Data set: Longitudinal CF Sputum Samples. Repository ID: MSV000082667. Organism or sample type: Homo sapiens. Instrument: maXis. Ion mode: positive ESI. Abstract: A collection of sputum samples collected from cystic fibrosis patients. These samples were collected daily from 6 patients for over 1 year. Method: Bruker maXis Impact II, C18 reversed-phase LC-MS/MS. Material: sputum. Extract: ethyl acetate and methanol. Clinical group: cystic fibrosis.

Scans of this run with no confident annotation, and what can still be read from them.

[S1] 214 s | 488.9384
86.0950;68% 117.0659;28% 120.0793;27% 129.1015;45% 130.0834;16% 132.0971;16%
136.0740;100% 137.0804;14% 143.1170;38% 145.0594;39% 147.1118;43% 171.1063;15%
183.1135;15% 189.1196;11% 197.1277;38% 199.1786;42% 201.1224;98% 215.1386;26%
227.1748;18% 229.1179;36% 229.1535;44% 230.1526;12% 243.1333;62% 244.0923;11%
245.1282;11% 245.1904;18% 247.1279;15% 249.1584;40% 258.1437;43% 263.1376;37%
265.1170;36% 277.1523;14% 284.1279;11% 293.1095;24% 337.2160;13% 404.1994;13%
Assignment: Small ions: 145.0594 C5H9N2O3+, 143.1170 C7H15N2O+, 129.1015 C6H13N2O+, 120.0793 C8H10N+, 86.0950 C5H12N+. No formula scored well. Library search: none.

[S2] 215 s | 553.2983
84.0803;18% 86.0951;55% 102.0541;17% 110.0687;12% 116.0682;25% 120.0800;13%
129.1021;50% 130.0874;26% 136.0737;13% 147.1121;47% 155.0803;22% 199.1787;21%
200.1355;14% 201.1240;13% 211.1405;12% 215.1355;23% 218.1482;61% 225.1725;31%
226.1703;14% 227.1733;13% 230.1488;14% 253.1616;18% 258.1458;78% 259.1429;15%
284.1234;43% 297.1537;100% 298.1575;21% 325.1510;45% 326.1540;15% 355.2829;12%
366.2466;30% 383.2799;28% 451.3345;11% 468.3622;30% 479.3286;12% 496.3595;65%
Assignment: Small ions: 129.1021 C6H13N2O+, 120.0800 C8H10N+, 102.0541 C4H8NO2+, 86.0951 C5H12N+, 84.0803 C5H10N+. No formula scored well. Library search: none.

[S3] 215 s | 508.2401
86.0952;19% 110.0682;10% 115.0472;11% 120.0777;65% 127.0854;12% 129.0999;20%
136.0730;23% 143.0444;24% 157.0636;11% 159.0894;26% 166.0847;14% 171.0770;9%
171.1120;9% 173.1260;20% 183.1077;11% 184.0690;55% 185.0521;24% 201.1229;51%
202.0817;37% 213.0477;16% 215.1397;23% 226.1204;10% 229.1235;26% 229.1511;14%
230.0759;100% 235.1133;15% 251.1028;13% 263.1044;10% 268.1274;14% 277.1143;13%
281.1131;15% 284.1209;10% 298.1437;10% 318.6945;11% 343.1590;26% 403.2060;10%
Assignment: Ion C23H34N5O8+, likely [M+H]+ of C23H33N5O8; structure open. Likely class: Polypeptides. (p = 0.87).
Candidates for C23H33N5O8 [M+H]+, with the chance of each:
- 0.07 CC(C)CC(NC(=O)C(CC(=O)O)NC(=O)C(N)CC(N)=O)C(=O)NC(Cc1ccccc1)C(=O)O (in silico)
- 0.03 CCC(C)C(NC(=O)C(CC(=O)O)NC(=O)C(N)CC(N)=O)C(=O)NC(Cc1ccccc1)C(=O)O (in silico)
- 0.90 none of these

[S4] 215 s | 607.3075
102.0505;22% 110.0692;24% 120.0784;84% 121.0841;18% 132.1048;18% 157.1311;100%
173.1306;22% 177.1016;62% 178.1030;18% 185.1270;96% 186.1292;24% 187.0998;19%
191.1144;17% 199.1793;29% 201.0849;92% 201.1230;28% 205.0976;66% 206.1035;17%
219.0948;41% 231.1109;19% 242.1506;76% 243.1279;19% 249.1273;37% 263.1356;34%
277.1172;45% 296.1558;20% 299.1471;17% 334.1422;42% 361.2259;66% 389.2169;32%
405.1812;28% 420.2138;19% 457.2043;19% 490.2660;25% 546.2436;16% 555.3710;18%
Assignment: Ion C28H43N6O9+, likely [M+H]+ of C28H42N6O9; structure open. (p = 0.77).
Candidates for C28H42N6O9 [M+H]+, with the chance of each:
- 0.11 CC(C)CC(NC(=O)C(C)N)C(=O)NCC(=O)NC(Cc1ccccc1)C(=O)NC(CCC(=O)O)C(=O)NC(C)C(=O)O (in silico)
- 0.89 none of these

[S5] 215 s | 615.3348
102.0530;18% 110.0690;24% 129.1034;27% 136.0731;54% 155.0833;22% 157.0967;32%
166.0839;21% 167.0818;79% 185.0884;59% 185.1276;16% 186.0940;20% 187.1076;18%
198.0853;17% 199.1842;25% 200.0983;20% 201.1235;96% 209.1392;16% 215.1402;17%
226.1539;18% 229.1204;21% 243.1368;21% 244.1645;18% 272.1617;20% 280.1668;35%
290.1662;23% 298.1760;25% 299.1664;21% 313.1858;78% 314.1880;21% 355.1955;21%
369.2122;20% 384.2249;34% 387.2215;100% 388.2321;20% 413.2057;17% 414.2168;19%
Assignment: Tentative composition C27H47N6O10+. A better scan would help confirm this. (p = 0.70)

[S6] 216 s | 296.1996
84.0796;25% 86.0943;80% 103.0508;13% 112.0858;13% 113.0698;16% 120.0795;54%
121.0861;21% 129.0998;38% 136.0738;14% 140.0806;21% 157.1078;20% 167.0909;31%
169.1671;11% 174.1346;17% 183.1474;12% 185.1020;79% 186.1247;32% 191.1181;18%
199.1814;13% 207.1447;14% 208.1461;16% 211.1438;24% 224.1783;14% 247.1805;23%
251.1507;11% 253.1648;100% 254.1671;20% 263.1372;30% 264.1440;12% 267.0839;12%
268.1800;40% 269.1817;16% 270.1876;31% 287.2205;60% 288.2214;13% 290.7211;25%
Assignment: Tentative composition C20H26NO+. This spectrum alone may not be enough to confirm it. Some main peaks are unassigned, so the spectrum may be mixed.

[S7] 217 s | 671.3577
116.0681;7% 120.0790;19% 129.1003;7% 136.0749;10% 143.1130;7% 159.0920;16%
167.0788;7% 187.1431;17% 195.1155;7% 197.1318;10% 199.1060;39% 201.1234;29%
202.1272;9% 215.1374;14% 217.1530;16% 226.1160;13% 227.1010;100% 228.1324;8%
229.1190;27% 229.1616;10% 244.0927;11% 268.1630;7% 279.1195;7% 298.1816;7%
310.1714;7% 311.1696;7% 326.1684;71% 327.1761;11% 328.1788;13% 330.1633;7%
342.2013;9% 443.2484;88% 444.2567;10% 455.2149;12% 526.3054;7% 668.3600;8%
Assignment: Small ions: 136.0749 C8H10NO+, 120.0790 C8H10N+. No formula scored well. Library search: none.

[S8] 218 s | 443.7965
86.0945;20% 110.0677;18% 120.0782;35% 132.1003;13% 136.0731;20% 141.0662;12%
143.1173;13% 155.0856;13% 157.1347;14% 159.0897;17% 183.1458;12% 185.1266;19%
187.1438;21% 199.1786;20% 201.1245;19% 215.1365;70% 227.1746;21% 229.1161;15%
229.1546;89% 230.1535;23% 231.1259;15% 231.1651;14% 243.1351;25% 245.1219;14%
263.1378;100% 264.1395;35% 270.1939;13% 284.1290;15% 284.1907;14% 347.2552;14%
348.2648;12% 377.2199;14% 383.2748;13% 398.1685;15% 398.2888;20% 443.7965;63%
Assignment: Small ions: 159.0897 C10H11N2+, 143.1173 C7H15N2O+. No formula scored well. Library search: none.

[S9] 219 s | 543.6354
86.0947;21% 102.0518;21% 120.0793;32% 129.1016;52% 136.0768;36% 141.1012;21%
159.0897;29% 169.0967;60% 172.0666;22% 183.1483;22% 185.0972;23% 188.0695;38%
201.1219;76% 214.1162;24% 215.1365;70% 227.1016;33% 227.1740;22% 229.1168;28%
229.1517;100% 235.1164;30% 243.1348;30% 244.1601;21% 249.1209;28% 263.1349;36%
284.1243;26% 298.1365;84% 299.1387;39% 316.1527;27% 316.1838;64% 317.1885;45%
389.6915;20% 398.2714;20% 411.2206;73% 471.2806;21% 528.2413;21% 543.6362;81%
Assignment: Small ions: 159.0897 C10H11N2+, 129.1016 C6H13N2O+, 120.0793 C8H10N+. No formula scored well. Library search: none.

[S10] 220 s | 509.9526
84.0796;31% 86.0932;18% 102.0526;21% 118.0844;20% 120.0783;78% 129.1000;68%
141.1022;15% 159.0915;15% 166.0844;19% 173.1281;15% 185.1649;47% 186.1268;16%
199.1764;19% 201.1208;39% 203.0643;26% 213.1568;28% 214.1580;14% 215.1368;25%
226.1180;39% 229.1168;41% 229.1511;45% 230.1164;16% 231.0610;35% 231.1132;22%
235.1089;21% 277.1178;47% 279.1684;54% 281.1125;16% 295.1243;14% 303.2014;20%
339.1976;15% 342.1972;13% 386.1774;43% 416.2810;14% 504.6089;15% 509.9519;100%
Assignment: Small ions: 118.0844 C5H12NO2+, 84.0796 C5H10N+. No formula scored well. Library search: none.

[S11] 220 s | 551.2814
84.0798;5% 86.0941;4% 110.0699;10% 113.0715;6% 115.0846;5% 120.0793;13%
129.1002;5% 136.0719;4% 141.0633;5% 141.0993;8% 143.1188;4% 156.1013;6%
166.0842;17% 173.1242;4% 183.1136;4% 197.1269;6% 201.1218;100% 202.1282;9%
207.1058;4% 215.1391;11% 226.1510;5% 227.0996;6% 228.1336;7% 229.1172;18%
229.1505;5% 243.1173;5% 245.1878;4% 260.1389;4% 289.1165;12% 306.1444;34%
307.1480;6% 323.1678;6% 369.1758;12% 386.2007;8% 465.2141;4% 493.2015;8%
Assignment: Ion C25H39N6O8+, likely [M+H]+ of C25H38N6O8; structure open. (p = 0.81)

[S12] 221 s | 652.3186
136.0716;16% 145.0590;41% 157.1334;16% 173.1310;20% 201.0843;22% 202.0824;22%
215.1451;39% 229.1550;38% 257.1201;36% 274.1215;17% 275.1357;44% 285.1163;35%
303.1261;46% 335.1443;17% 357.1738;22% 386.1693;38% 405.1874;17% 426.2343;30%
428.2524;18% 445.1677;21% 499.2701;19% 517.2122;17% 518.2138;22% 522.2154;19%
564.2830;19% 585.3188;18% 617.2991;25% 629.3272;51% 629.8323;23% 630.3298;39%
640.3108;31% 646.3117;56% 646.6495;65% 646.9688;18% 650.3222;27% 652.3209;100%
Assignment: Small ions: 173.1310 C13H17+, 145.0590 C5H9N2O3+. No formula scored well. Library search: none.

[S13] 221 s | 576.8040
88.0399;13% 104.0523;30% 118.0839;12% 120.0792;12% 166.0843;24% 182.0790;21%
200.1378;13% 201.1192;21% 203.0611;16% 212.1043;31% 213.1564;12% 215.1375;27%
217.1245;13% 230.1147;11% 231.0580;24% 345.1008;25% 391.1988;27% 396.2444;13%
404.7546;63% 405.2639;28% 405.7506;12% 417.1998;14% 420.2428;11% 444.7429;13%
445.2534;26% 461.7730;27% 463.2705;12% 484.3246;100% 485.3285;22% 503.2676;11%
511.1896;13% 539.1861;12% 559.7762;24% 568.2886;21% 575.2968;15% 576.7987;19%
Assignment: Neutral losses: NH3 to 559.7762. Small ions: 120.0792 C8H10N+. No formula scored well. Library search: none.

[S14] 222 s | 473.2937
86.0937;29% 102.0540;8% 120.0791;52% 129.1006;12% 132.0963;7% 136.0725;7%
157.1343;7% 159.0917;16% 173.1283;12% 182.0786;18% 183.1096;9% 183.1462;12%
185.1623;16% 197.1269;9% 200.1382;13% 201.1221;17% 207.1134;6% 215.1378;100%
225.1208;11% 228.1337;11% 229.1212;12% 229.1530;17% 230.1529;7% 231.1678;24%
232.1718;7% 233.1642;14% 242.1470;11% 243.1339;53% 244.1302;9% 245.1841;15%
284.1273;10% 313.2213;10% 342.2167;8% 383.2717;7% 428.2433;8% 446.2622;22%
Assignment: Ion C22H41N4O7+, likely [M+H]+ of C22H40N4O7; structure open. A better scan would help confirm this. (p = 0.79)

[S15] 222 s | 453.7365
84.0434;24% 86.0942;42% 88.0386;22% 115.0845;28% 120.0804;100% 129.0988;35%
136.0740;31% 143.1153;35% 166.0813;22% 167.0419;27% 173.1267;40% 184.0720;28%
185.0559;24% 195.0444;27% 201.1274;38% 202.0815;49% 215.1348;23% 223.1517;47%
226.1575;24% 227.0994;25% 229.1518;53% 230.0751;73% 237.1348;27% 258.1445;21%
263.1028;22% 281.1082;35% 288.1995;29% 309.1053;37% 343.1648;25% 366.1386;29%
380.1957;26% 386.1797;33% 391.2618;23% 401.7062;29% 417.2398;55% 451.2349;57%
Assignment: Small ions: 120.0804 C8H10N+, 88.0386 C3H6NO2+, 84.0434 C4H6NO+. No formula scored well. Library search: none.

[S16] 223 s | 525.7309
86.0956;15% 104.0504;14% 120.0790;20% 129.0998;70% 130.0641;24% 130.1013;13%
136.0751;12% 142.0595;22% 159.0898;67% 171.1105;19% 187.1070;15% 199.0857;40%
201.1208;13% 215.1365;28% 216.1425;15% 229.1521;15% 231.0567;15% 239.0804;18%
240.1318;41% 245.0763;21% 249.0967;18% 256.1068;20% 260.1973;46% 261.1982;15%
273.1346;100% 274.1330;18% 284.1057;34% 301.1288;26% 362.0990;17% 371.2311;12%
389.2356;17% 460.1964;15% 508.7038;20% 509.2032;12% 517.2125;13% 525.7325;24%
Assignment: Neutral losses: NH3 to 508.7038. Small ions: 159.0898 C10H11N2+, 142.0595 C5H8N3O2+, 130.0641 C9H8N+, 120.0790 C8H10N+, 86.0956 C5H12N+. No formula scored well. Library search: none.
